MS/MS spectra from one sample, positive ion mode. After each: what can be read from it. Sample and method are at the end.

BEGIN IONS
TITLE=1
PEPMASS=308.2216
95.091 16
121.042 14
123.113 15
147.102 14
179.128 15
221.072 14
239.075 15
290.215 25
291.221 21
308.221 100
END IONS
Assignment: Composition C18H30NO3+; not identified further. This scan alone may not settle the call. Elutes at 228 s.

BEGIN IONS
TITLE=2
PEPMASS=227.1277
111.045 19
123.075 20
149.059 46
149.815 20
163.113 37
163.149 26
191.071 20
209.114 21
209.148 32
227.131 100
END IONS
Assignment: Unknown. Elutes at 224 s.

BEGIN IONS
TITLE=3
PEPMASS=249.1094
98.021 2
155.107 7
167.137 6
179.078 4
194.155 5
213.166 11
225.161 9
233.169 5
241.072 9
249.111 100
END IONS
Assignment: Best ion formula, uncertain: C12H18NaO4+. Another ion of the same compound would help confirm this. Elutes at 229 s.

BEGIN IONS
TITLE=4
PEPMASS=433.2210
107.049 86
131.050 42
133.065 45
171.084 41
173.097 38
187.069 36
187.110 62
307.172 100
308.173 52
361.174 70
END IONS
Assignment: Fragments with one fitting formula: 107.049 C7H7O+. Elutes at 223 s.

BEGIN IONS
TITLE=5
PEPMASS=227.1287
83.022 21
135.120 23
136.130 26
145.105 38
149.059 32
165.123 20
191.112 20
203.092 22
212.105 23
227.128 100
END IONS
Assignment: Composition C12H19O4+; not identified further. This scan alone may not settle the call. Much of the strong signal is not assigned to this ion. Elutes at 226 s.

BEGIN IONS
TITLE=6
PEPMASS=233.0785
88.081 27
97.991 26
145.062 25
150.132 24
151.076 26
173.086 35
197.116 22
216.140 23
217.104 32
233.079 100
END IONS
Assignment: Fragments with one fitting formula: 151.076 C9H11O2+. Elutes at 229 s.

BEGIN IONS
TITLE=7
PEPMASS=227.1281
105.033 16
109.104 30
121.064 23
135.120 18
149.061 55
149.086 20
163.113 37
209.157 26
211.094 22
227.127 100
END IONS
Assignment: Best ion formula, uncertain: C12H19O4+. Elutes at 225 s.

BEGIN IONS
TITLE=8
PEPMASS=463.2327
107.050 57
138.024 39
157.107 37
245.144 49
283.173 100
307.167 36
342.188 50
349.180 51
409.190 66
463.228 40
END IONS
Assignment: Composition C25H35O8+; not identified further. This scan alone may not settle the call. Much of the strong signal is not assigned to this ion. Elutes at 224 s.

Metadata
Organism: Homo sapiens
Mass spectrometer: maXis
Study design: Skin swabs from a single volunteer were collected at psoriasis lesions and at nearby healthy skin to compare skin metabolites. The design is a pilot observational comparison of lesional versus healthy skin, with blanks and empty swabs.
Material: skin swab
Method: C18 reverse phase, ESI positive, maXis
Clinical group: healthy
Extract: ethanol-water (1:1)
Title: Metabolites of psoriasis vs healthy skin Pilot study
